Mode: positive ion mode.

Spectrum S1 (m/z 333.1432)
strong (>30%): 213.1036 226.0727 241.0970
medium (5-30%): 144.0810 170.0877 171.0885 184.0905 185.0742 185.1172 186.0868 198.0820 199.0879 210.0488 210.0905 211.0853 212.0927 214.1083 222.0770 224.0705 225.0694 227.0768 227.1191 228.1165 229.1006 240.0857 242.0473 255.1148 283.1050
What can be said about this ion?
C17H21N2O5+; most likely C17H20N2O5 as [M+H]+. No structure assigned. RT = 4.1 min.
Peaks:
- 144.0810 C10H10N+ (C7H11NO5 lost)
- 185.1172 C10H17O3+ (C7H4N2O2 lost)
- 210.0905 C14H12NO+ (C3H9NO4 lost)
- 211.0853 C13H11N2O+ (C4H10O4 lost)
- 212.0927 C10H14NO4+ (C7H7NO lost)
- 213.1036 C13H13N2O+ (C4H8O4 lost)
- 222.0770 C11H12NO4+ (C6H9NO lost)
- 224.0705 C14H10NO2+ (C3H11NO3 lost)
- 227.1191 C14H15N2O+ (C3H6O4 lost)
- 240.0857 C11H14NO5+ (C6H7N lost)
- 241.0970 C14H13N2O2+ (C3H8O3 lost)
- 255.1148 C15H15N2O2+ (C2H6O3 lost)
- 283.1050 C16H15N2O3+ (CH6O2 lost)

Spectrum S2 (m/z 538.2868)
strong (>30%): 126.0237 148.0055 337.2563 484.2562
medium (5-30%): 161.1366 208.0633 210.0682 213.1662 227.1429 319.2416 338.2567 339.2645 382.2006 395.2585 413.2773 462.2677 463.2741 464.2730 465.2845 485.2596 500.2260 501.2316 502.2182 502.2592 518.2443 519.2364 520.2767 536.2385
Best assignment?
Ion formula probably C26H45NNaO7S+. This scan alone may not settle the call. RT = 4.5 min.
Peaks:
- 161.1366 C9H21S+
- 208.0633 C7H14NO4S+
- 213.1662 C13H25S+

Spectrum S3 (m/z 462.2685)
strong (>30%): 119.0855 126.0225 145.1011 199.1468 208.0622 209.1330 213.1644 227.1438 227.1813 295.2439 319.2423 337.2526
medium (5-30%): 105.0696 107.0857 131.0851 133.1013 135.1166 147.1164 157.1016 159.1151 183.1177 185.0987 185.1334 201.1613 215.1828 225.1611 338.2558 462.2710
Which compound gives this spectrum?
Ion formula probably C26H40NO4S+. RT = 4.6 min.
Peaks:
- 105.0696 C8H9+
- 107.0857 C8H11+
- 119.0855 C9H11+
- 126.0225 C2H8NO3S+
- 131.0851 C10H11+
- 133.1013 C10H13+
- 135.1166 C10H15+
- 145.1011 C11H13+
- 147.1164 C11H15+
- 157.1016 C12H13+
- 159.1151 C12H15+
- 183.1177 C14H15+
- 185.0987 C10H17OS+
- 199.1468 C15H19+
- 201.1613 C15H21+
- 215.1828 C13H27S+
- 225.1611 C17H21+
- 462.2710 precursor

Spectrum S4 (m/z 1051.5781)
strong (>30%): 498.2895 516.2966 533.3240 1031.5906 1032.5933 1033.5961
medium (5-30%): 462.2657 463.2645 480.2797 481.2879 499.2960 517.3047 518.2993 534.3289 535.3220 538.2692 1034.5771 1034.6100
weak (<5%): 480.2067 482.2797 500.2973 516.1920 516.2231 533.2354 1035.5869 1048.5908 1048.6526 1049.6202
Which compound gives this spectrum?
Ion formula probably C54H89N2O14P2+. The call may need more than this one scan. Some main peaks are unassigned, so the spectrum may be mixed. RT = 4.6 min

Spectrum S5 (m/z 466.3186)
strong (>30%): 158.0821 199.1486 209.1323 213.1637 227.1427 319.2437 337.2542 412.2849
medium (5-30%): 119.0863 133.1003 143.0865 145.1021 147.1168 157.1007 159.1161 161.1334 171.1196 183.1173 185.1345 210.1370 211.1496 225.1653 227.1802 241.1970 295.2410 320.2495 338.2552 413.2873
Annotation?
Likely glycocholic acid, CC(CCC(=O)NCC(=O)O)C1CCC2C3C(O)CC4CC(O)CCC4(C)C3CC(O)C12C (C26H43NO6, [M+H]+). RT = 5.0 min.
Possible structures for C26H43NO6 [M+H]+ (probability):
- glycocholic acid, CC(CCC(=O)NCC(=O)O)C1CCC2C3C(O)CC4CC(O)CCC4(C)C3CC(O)C12C: 0.88
- not listed: 0.12
Peaks:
- 119.0863 C9H11+
- 133.1003 C10H13+
- 143.0865 C11H11+
- 145.1021 C11H13+
- 147.1168 C11H15+
- 157.1007 C12H13+
- 158.0821 C7H12NO3+ (*C(C)CCC(=O)NCC(=O)O)
- 159.1161 C12H15+
- 161.1334 C12H17+
- 183.1173 C14H15+
- 199.1486 C15H19+
- 209.1323 C16H17+
- 211.1496 C16H19+
- 213.1637 C16H21+
- 225.1653 C17H21+
- 227.1427 C16H19O+
- 227.1802 C17H23+
- 241.1970 C18H25+
- 412.2849 C26H38NO3+ (3 H2O lost)

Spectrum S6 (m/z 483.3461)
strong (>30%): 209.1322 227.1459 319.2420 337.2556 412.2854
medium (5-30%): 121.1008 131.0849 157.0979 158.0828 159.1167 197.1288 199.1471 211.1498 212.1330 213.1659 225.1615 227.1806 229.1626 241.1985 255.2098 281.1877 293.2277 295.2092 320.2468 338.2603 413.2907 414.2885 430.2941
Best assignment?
[M+NH4]+ of C26H43NO6; best candidate, uncertain: glycocholic acid, CC(CCC(=O)NCC(=O)O)C1CCC2C3C(O)CC4CC(O)CCC4(C)C3CC(O)C12C. Likely class: Steroids and steroid derivatives. RT = 5.0 min.
Possible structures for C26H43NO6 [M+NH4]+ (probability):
- glycocholic acid, CC(CCC(=O)NCC(=O)O)C1CCC2C3C(O)CC4CC(O)CCC4(C)C3CC(O)C12C: 0.69
- glycohyocholic acid, CC(CCC(=O)NCC(=O)O)C1CCC2C3C(O)C(O)C4CC(O)CCC4(C)C3CCC12C: 0.06
- CC(CCC(=O)NCC(=O)O)C1CCC2C3(O)CCC4CC(O)CCC4(C)C3CC(O)C12C: 0.03
- not listed: 0.22
Peaks:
- 121.1008 C9H13+
- 131.0849 C10H11+
- 157.0979 C7H13N2O2+
- 159.1167 C12H15+
- 197.1288 C10H17N2O2+
- 199.1471 C15H19+
- 209.1322 C16H17+
- 211.1498 C16H19+
- 213.1659 C16H21+
- 227.1806 C17H23+
- 255.2098 C19H27+
- 281.1877 C15H25N2O3+
- 295.2092 C14H31O6+ (C12H16N2 lost)
- 319.2420 C24H31+ (C2H16N2O6 lost)
- 412.2854 C26H38NO3+ (H9NO3 lost)
- 430.2941 C26H40NO4+ (2 H2O + NH3 lost)

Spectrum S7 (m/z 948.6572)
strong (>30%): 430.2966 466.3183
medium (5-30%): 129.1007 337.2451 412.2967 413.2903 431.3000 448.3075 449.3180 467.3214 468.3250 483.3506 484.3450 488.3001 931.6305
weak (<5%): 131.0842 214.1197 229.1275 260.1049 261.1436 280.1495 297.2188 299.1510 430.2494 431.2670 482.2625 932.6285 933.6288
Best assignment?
Likely glycocholic acid, CC(CCC(=O)NCC(=O)O)C1CCC2C3C(O)CC4CC(O)CCC4(C)C3CC(O)C12C (C26H43NO6, [2M+NH4]+). Another ion of the same compound would help confirm this. RT = 5.0 min.
Peaks:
- 129.1007 C6H13N2O+
- 430.2966 C26H40NO4+
- 448.3075 C26H42NO5+
- 931.6305 C52H87N2O12+ (NH3 lost)

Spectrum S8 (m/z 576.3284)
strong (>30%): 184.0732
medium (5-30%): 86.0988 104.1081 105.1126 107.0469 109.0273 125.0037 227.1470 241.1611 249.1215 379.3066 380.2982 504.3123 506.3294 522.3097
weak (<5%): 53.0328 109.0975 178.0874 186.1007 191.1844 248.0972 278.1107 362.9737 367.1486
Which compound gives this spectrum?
C28H51NO9P+; most likely C28H50NO9P as [M+H]+. No structure assigned. Likely class: Glycerophospholipids. RT = 5.2 min.
Peaks:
- 104.1081 C5H14NO+
- 109.0273 C6H5O2+
- 178.0874 C10H12NO2+
- 241.1611 C17H21O+
- 367.1486 C15H28O8P+
- 379.3066 C20H43O6+ (C8H8NO3P lost)

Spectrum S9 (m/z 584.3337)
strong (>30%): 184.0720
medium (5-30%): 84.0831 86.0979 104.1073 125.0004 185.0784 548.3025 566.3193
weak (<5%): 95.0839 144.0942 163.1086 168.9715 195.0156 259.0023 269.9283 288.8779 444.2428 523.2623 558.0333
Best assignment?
A weak lead: LPC 22:6;O, C30H50NO8P, [M+H]+. RT = 5.7 min.
Peaks:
- 86.0979 C5H12N+
- 104.1073 C5H14NO+
- 125.0004 C2H6O4P+
- 185.0784 C9H13O4+
- 566.3193 C30H49NO7P+ (H2O lost)

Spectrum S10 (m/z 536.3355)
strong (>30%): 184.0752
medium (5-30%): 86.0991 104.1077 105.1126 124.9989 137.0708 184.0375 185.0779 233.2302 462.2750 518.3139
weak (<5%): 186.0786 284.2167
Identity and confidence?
A weak lead: LPC 18:2;O, C26H50NO8P, [M+H]+. RT = 5.9 min.
Peaks:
- 104.1077 C5H14NO+
- 124.9989 C2H6O4P+

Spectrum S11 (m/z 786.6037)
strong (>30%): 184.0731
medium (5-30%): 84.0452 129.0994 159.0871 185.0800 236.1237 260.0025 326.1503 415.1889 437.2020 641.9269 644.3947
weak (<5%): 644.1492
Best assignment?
Ion formula probably C44H85NO8P+. RT = 6.0 min.
Peaks:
- 84.0452 C4H6NO+
- 185.0800 C9H13O4+

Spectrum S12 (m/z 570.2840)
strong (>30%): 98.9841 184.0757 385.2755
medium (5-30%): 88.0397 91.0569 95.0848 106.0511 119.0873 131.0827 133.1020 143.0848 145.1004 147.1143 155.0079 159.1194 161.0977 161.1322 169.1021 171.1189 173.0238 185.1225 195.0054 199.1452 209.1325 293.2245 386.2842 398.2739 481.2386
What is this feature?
Likely the lipid LPS 22:6 (C28H44NO9P, [M+H]+). RT = 6.4 min.
Peaks:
- 88.0397 C3H6NO2+
- 95.0848 C7H11+
- 98.9841 H4O4P+
- 106.0511 C3H8NO3+
- 133.1020 C10H13+
- 143.0848 C11H11+
- 145.1004 C11H13+
- 161.0977 C11H13O+
- 161.1322 C12H17+
- 169.1021 C13H13+
- 209.1325 C16H17+
- 385.2755 C25H37O3+ (C3H8NO6P lost)
- 386.2842 C21H41NO3P+ (C7H4O6 lost)

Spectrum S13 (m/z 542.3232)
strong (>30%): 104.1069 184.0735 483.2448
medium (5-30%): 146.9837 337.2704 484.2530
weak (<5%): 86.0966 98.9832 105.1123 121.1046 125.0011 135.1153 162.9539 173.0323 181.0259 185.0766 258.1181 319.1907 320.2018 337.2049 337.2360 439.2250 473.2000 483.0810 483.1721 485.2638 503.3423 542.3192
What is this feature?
Ion formula probably C26H50NNaO7P+. RT = 6.4 min.
Peaks:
- 104.1069 C5H14NO+
- 146.9837 C4H4O4P+
- 483.2448 C23H41NaO7P+ (C3H9N lost)
- 542.3192 precursor

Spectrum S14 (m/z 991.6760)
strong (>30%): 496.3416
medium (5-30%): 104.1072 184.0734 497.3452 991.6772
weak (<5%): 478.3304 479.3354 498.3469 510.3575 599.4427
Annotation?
Ion formula probably C48H101N2O14P2+. RT = 6.7 min.
Peaks:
- 104.1072 C5H14NO+
- 991.6772 precursor

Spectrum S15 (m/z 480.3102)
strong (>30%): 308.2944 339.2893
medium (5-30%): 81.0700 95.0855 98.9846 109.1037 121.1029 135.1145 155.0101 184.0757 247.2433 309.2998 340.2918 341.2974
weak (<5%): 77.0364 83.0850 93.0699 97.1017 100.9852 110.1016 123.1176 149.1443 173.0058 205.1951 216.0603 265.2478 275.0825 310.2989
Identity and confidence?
Ion formula probably C23H47NO7P+. This scan alone may not settle the call. RT = 6.7 min.
Peaks:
- 81.0700 C6H9+
- 95.0855 C7H11+
- 98.9846 H4O4P+
- 155.0101 C3H8O5P+
- 247.2433 C18H31+
- 308.2944 C20H38NO+ (C3H9O6P lost)
- 339.2893 C21H39O3+ (C2H8NO4P lost)

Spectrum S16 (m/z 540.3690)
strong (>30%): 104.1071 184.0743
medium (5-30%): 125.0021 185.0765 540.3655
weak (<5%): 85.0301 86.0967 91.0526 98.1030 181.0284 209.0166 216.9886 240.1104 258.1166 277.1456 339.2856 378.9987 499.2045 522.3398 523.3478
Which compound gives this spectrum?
C26H55NO8P+; most likely C26H54NO8P as [M+H]+. No structure assigned. RT = 6.8 min.
Peaks:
- 86.0967 C5H12N+
- 104.1071 C5H14NO+
- 540.3655 precursor

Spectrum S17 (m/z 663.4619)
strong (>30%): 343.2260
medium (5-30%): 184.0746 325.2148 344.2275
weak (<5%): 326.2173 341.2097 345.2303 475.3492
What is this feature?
Ion formula probably C40H64NaO6+. This scan alone may not settle the call. RT = 7.0 min

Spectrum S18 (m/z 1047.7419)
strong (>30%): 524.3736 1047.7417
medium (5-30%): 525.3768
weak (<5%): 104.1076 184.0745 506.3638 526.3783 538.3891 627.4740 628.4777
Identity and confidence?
Composition C52H109N2O14P2+; not identified further. Some main peaks are unassigned, so the spectrum may be mixed. RT = 7.4 min

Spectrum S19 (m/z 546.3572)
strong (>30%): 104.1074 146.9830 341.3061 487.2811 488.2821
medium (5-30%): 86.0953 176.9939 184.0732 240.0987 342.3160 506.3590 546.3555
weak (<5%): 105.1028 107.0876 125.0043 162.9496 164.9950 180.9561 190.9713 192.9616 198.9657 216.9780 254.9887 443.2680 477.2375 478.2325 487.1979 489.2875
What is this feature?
A weak lead: LPC 18:0, C26H54NO7P, [M+Na]+. RT = 7.4 min.
Peaks:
- 86.0953 C5H12N+
- 104.1074 C5H14NO+
- 341.3061 C21H41O3+
- 487.2811 C23H45NaO7P+ (C3H9N lost)
- 546.3555 precursor

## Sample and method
Organism or sample type: Mus musculus
Mass spectrometer: maXis
Study design: Blood samples from antibiotic-treated mice were profiled by mass spectrometry.
Material: blood
Method: maXis qTOF
Project: Antibiotic Mice blood 2.11.19
Repository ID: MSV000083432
